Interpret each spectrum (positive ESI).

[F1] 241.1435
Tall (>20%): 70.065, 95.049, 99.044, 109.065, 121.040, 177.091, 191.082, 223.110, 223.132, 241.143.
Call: By mass alone: 109.065 C7H9O+, 99.044 C5H7O2+, 95.049 C6H7O+, 70.065 C4H8N+. Commonly read as 70.065 (proline immonium), though other structures fit. Elutes at 34 s.

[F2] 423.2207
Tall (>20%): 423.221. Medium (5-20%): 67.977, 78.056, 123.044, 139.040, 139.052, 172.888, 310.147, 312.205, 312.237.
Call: Ion formula C17H36NaO10+; adduct and structure open. Another ion of the same compound would help confirm this. Elutes at 133 s.

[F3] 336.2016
Tall (>20%): 130.065, 176.071 [C10H10NO2+], 222.077. Medium (5-20%): 95.049 [C6H7O+], 181.123 [C11H17O2+], 191.107 [C12H15O2+], 227.128 [C12H19O4+], 283.154 [C15H23O5+ (loss of 2 H2O + NH3)], 290.176, 301.165 [C15H25O6+ (loss of H2O + NH3)].
Call: Ion formula probably C15H30NO7+. Elutes at 184 s.

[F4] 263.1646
Tall (>20%): 95.049 [C6H7O+], 99.044 [C5H7O2+], 107.049 [C7H7O+], 123.044 [C7H7O2+], 133.065 [C9H9O+], 151.076 [C9H11O2+], 163.112 [C11H15O+], 193.086 [C11H13O3+ (loss of C5H10)], 205.122 [C13H17O2+ (loss of C3H6O)], 263.166 [C16H23O3+ (precursor)].
Call: Likely formula C16H22O3 ([M+H]+, ion C16H23O3+). Elutes at 252 s.

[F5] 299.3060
Tall (>20%): 240.233 [C15H30NO+ (loss of C3H9N)]. Medium (5-20%): 71.086 [C5H11+], 81.070 [C6H9+], 95.086 [C7H11+], 99.044, 109.101 [C8H13+], 119.086 [C9H11+], 123.080, 165.091, 183.102.
Call: Likely formula C18H39N2O ([M]+, ion C18H39N2O+). Elutes at 263 s.
Structure candidates for C18H39N2O [M]+, most likely first: 43% 3-(dodecanoylamino)propyl-trimethylazanium, CCCCCCCCCCCC(=O)NCCC[N+](C)(C)C; 57% other

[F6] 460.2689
Tall (>20%): 230.248 [C14H32NO+], 231.252. Medium (5-20%): 58.066 [C3H8N+], 91.892, 97.101 [C7H13+], 119.085 [C9H11+], 125.096 [C8H13O+], 135.080 [C9H11O+], 153.092 [C9H13O2+], 368.796.
Call: Ion formula probably C26H38NO6+. This scan alone may not settle the call. Elutes at 284 s.

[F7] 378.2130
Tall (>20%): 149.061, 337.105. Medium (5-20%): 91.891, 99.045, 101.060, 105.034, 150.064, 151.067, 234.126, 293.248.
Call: By mass alone: 101.060 C5H9O2+, 99.045 C5H7O2+. Elutes at 296 s.

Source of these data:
Source: Homo sapiens
Acquired on: Q Exactive
Material: skin swab
Project: Pharm vs Control Skin study
